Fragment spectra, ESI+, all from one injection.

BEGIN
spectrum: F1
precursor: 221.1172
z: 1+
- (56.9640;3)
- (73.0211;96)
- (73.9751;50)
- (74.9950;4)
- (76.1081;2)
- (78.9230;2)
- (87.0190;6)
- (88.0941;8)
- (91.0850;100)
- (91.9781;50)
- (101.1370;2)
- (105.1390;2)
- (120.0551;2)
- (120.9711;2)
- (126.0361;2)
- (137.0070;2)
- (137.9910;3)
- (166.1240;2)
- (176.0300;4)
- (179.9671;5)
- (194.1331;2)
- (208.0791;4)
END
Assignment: Tentative composition C13H17O3+. This ion alone may not settle the call. Some main peaks are unassigned, so the spectrum may be mixed. Retention 54.7 min.

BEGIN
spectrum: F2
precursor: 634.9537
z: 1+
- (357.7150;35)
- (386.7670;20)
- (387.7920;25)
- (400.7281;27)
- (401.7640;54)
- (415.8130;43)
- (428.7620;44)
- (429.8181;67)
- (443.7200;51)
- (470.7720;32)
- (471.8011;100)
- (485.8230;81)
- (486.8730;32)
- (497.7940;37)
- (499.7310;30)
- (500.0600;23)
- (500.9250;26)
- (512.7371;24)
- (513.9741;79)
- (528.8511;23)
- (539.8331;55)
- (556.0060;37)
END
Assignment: Likely inorganic or metal-containing ion. Retention 54.7 min.

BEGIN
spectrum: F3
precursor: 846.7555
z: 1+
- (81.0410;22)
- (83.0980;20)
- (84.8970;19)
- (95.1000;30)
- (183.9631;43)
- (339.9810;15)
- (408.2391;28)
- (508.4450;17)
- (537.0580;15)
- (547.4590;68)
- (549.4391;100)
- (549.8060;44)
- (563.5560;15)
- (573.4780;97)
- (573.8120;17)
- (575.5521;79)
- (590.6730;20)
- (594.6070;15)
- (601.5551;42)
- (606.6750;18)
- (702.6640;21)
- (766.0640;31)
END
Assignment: The ion is C53H100NO6+. Retention 54.7 min.

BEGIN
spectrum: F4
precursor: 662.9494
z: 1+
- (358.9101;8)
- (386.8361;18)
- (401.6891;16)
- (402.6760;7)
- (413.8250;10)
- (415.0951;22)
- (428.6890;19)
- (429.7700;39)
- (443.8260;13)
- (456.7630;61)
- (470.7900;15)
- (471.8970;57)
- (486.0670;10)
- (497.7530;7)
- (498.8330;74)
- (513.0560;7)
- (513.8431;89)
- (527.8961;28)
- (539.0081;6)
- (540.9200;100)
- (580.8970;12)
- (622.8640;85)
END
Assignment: Likely inorganic or metal-containing ion. Retention 54.7 min.

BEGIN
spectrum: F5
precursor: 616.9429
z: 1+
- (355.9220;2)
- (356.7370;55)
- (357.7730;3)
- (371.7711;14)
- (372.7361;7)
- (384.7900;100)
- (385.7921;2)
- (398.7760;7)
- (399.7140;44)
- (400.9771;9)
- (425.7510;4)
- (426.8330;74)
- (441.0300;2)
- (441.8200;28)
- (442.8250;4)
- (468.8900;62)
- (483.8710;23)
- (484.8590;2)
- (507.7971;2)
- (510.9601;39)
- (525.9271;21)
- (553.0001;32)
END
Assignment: Likely inorganic or metal-containing ion. Retention 54.7 min.

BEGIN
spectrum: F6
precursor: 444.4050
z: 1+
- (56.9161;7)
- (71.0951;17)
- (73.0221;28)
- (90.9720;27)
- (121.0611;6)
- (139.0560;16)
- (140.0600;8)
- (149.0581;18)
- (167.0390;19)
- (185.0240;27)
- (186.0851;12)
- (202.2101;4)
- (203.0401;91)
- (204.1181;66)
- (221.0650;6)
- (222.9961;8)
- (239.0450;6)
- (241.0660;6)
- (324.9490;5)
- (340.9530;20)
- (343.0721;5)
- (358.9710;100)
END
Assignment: The ion is C26H54NO4+. This scan alone may not settle the call. Some main peaks are unassigned, so the spectrum may be mixed. Retention 54.7 min.

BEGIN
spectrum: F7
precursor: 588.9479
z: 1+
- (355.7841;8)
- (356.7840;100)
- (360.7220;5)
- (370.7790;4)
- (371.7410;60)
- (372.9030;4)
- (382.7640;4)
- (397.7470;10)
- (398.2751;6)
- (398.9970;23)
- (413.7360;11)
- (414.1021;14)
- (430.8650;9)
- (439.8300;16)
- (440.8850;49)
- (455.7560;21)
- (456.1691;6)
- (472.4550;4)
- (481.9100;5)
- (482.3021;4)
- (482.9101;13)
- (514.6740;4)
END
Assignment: Likely inorganic or metal-containing ion. Retention 54.7 min.

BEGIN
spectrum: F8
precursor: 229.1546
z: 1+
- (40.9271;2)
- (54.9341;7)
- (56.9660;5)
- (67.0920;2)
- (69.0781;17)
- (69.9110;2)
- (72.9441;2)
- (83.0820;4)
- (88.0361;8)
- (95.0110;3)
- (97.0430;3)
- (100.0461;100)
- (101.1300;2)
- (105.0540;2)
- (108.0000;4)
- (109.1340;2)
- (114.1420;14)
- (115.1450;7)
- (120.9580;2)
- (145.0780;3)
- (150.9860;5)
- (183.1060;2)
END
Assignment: Tentative composition C11H21N2O3+. This scan alone may not settle the call. Some main peaks are unassigned, so the spectrum may be mixed. Retention 54.7 min.

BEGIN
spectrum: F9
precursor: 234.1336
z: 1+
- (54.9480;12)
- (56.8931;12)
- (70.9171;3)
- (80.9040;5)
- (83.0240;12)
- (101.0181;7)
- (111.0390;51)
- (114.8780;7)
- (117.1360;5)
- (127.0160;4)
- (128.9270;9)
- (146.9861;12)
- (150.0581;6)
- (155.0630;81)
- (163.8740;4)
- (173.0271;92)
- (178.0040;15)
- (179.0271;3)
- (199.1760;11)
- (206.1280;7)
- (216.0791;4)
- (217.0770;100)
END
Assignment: Tentative composition C10H20NO5+. Some main peaks are unassigned, so the spectrum may be mixed. Retention 54.7 min.

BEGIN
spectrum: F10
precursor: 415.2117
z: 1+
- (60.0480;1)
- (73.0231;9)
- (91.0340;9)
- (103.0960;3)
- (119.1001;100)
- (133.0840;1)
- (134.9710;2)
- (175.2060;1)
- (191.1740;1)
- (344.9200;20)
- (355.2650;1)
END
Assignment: Tentative composition C24H31O6+. This scan alone may not settle the call. Some main peaks are unassigned, so the spectrum may be mixed. Retention 54.7 min.

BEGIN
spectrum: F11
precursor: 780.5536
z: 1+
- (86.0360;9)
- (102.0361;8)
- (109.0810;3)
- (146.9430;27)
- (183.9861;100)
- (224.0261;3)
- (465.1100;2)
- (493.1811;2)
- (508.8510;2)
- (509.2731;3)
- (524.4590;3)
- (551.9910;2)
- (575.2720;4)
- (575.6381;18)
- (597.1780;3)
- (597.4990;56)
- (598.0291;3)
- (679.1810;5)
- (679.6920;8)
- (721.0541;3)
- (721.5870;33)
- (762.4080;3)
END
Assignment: Tentative composition C42H80NNaO8P+. This ion alone may not settle the call. Retention 54.7 min.

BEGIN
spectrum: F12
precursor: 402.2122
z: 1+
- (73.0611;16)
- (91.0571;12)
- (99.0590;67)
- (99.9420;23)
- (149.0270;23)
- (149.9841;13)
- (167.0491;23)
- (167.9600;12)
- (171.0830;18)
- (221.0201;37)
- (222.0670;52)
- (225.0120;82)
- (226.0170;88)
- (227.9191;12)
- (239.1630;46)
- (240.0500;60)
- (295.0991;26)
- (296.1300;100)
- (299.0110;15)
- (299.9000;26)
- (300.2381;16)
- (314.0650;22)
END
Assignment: Likely siloxane background ion. This scan alone may not settle the call. Retention 54.7 min.

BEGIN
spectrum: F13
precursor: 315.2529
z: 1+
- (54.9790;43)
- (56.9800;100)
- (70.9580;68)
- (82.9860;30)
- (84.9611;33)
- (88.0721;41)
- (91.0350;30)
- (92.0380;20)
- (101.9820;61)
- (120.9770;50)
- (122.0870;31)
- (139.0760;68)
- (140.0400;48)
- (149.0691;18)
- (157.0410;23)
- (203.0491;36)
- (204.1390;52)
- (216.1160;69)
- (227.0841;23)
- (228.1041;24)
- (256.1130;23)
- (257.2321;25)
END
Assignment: Tentative composition C18H35O4+. Some main peaks are unassigned, so the spectrum may be mixed. Retention 54.7 min.

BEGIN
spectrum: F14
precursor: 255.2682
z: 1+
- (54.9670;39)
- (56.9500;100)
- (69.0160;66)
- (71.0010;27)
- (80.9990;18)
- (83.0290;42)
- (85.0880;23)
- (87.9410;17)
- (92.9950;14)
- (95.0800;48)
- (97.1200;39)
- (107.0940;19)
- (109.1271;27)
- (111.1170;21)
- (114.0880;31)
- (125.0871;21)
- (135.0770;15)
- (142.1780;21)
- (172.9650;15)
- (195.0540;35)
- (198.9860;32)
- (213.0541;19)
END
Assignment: No formula scored well. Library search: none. Retention 54.7 min.

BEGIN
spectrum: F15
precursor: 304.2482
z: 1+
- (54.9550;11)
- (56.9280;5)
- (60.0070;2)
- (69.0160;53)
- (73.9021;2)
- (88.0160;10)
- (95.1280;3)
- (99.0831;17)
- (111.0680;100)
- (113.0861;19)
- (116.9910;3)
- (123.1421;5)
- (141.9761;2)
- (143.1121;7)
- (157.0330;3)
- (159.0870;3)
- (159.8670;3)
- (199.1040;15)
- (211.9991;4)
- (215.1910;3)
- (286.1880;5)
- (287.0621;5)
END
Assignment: Tentative composition C16H34NO4+. Some main peaks are unassigned, so the spectrum may be mixed. Retention 54.7 min.

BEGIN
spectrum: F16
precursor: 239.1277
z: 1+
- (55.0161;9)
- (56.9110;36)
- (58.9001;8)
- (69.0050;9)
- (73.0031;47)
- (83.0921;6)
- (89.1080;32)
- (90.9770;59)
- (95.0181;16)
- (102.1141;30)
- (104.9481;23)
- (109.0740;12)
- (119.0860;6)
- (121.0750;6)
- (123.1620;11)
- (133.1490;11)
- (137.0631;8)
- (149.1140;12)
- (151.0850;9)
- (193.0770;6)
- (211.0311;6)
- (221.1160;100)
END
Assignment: Tentative composition C13H19O4+. Retention 54.7 min.

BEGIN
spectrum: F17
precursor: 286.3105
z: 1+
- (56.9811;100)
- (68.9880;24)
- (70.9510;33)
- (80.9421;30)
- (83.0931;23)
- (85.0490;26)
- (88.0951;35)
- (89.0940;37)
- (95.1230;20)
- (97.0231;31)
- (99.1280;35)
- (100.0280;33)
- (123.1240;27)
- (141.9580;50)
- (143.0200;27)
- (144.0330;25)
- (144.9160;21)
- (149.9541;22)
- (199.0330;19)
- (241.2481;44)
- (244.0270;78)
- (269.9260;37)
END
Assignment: Tentative composition C18H40NO+. Some main peaks are unassigned, so the spectrum may be mixed. Retention 54.7 min.

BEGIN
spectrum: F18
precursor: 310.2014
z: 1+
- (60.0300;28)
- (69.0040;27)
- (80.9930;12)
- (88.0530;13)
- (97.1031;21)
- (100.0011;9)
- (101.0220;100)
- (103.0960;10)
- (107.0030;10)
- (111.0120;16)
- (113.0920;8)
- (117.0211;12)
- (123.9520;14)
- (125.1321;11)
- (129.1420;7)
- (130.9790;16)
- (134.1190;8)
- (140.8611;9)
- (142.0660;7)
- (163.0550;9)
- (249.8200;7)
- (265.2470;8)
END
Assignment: Tentative composition C17H28NO4+. Retention 54.7 min.

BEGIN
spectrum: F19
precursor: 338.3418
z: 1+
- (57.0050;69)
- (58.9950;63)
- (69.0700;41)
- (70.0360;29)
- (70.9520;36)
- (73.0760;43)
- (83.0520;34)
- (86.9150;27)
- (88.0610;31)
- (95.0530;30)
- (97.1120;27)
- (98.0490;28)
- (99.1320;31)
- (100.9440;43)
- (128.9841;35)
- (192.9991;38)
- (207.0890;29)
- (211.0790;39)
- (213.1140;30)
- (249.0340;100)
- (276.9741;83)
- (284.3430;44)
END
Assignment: No formula scored well. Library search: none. Retention 54.7 min.

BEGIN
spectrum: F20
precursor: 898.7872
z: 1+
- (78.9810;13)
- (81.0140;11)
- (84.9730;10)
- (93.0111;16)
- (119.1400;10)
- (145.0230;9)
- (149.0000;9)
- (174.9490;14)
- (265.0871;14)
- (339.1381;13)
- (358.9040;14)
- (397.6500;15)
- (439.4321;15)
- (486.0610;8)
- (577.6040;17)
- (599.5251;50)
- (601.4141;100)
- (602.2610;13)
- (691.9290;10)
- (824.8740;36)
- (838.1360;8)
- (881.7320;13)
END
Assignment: Tentative composition C57H104NO6+. Some main peaks are unassigned, so the spectrum may be mixed. Retention 54.7 min.

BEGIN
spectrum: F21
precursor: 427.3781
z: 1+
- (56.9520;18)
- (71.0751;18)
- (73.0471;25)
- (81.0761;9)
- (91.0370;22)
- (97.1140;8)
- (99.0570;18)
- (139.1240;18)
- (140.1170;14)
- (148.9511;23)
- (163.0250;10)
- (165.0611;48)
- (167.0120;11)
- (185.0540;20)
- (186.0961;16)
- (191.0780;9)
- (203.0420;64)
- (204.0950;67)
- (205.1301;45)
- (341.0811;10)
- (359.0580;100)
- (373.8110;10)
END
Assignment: The ion is C26H51O4+. This scan alone may not settle the call. Some main peaks are unassigned, so the spectrum may be mixed. Retention 54.8 min.

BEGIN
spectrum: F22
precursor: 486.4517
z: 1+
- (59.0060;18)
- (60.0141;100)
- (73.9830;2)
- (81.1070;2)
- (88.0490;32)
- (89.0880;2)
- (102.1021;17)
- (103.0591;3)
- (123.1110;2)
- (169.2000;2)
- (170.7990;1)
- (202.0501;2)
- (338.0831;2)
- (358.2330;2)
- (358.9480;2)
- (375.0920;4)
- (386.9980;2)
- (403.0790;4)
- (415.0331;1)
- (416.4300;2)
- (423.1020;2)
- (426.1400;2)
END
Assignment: Tentative composition C29H60NO4+. Some main peaks are unassigned, so the spectrum may be mixed. Retention 54.8 min.

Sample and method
Organism: Homo sapiens
Acquired on: Orbitrap Eclipse
Study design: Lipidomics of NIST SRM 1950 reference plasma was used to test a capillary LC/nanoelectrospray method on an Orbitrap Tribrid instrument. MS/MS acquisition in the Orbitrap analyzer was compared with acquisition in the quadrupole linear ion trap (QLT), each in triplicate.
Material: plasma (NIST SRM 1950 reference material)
Method: MS/MS in quadrupole linear ion trap
Project: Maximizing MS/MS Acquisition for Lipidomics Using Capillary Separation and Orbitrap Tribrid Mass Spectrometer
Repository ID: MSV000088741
